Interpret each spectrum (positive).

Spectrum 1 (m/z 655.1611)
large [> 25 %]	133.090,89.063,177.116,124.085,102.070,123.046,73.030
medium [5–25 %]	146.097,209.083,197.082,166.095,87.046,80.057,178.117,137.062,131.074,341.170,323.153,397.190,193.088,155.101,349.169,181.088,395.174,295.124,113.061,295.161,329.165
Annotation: Fragments with one fitting formula: 146.097 C10H12N+, 113.061 C6H9O2+, 73.030 C3H5O2+. It comes off at 317 s.

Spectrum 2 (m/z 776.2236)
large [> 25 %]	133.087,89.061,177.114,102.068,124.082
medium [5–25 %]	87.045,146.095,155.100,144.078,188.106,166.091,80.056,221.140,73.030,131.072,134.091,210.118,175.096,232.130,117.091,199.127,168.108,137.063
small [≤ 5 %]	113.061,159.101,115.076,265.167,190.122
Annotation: Fragments with one fitting formula: 89.061 C4H9O2+, 87.045 C4H7O2+. Commonly read as 89.061 (polyethylene glycol unit), though other structures fit. It comes off at 323 s.

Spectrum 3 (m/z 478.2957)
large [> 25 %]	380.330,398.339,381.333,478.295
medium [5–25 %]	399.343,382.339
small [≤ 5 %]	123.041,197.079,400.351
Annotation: Tentative composition C27H44NO4S+. Estimated probability 0.63. It comes off at 297 s.
Peaks:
  m/z 478.295 precursor
  m/z 398.339 C27H44NO+
  m/z 380.330 C27H42N+

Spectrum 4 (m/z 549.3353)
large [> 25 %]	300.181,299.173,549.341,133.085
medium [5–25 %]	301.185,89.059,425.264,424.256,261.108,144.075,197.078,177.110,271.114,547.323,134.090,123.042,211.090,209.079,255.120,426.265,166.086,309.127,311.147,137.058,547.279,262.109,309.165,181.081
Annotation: Fragments with one fitting formula: 144.075 C5H10N3O2+, 89.059 C4H9O2+. Commonly read as 89.059 (polyethylene glycol unit), though other structures fit. It comes off at 307 s.

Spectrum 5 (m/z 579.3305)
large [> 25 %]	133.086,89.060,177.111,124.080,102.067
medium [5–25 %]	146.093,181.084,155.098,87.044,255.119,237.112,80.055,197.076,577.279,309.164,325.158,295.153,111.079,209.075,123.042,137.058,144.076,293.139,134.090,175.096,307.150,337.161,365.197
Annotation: Fragments with one fitting formula: 89.060 C4H9O2+, 87.044 C4H7O2+. Commonly read as 89.060 (polyethylene glycol unit), though other structures fit. It comes off at 296 s.

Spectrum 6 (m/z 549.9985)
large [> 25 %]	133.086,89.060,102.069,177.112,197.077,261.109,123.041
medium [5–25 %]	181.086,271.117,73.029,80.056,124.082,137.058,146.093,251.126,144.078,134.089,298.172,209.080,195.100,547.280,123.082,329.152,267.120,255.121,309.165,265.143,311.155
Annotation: Fragments with one fitting formula: 89.060 C4H9O2+, 73.029 C3H5O2+. Commonly read as 89.060 (polyethylene glycol unit), though other structures fit. It comes off at 295 s.

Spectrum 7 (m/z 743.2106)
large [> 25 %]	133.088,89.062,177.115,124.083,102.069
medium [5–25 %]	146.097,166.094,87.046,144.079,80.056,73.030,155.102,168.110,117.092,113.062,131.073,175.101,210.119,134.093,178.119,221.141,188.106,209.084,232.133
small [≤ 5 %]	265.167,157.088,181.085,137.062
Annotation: Fragments with one fitting formula: 117.092 C6H13O2+, 73.030 C3H5O2+. It comes off at 322 s.

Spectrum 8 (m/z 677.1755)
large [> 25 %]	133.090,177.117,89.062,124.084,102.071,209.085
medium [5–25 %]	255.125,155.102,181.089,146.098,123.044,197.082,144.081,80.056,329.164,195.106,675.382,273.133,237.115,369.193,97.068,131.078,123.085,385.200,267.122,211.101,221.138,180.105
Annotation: Fragments with one fitting formula: 144.081 C10H10N+. It comes off at 319 s.

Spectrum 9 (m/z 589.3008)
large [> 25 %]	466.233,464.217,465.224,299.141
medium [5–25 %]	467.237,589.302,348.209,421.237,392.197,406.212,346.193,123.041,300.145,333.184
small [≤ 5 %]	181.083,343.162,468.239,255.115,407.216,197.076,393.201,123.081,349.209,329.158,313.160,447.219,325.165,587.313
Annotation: C33H41N4O6+; most likely C33H40N4O6 as [M+H]+. No structure assigned. Likely class: Tetrapyrroles and derivatives. Estimated probability 0.84. It comes off at 309 s.
Possible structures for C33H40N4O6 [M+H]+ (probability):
  CC=C1C(=CC2=NC(=Cc3[nH]c(CC4NC(=O)C(CC)=C4C)c(C)c3CCC(=O)O)C(CCC(=O)O)=C2C)NC(=O)C1C (in silico): 0.13
  something else: 0.87
Peaks:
  m/z 589.302 precursor
  m/z 466.233 C26H32N3O5+
  m/z 465.224 C28H33O6+
  m/z 348.209 C22H26N3O+
  m/z 346.193 C22H24N3O+

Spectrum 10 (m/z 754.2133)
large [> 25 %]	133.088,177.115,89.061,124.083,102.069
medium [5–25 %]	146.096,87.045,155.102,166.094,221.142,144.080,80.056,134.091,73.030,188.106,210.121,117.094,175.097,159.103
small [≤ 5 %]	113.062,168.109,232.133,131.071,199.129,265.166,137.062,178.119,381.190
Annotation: Fragments with one fitting formula: 87.045 C4H7O2+, 73.030 C3H5O2+. It comes off at 322 s.

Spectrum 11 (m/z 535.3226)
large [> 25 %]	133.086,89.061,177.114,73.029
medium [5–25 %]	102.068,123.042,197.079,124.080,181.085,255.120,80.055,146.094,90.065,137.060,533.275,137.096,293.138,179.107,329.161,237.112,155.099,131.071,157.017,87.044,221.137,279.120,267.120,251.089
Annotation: Fragments with one fitting formula: 89.061 C4H9O2+, 87.044 C4H7O2+, 73.029 C3H5O2+. Commonly read as 89.061 (polyethylene glycol unit), though other structures fit. It comes off at 292 s.

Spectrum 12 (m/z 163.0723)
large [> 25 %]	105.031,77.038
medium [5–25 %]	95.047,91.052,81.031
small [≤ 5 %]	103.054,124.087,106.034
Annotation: Unassigned. It comes off at 301 s.

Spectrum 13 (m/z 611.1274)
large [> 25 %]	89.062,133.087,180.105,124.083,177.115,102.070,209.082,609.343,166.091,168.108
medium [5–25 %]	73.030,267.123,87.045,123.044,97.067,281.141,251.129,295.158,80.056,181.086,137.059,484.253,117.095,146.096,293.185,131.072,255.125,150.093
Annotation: Fragments with one fitting formula: 87.045 C4H7O2+, 73.030 C3H5O2+. It comes off at 314 s.

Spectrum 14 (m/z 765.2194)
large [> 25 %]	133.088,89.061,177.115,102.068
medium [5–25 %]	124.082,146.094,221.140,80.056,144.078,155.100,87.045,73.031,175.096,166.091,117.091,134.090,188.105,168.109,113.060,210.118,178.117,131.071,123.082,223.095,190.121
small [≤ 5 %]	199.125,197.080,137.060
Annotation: Fragments with one fitting formula: 89.061 C4H9O2+, 87.045 C4H7O2+. Commonly read as 89.061 (polyethylene glycol unit), though other structures fit. It comes off at 324 s.

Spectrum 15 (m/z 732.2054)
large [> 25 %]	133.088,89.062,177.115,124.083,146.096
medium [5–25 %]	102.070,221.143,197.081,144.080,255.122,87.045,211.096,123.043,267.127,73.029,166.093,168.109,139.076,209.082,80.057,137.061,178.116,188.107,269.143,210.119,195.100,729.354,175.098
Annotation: Fragments with one fitting formula: 87.045 C4H7O2+, 73.029 C3H5O2+. It comes off at 322 s.

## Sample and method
Organism or sample type: Homo sapiens
Mass spectrometer: maXis
Study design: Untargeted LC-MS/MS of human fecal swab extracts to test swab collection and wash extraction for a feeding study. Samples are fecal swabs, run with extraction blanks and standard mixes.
Run details: material: feces (swab extract); method: C18 RP-UHPLC, positive ESI, Bruker maXis Impact HD; extract: 90% ethanol, resuspended in 50% methanol
Project: feeding study
Tags: human, fecal, swab wash test
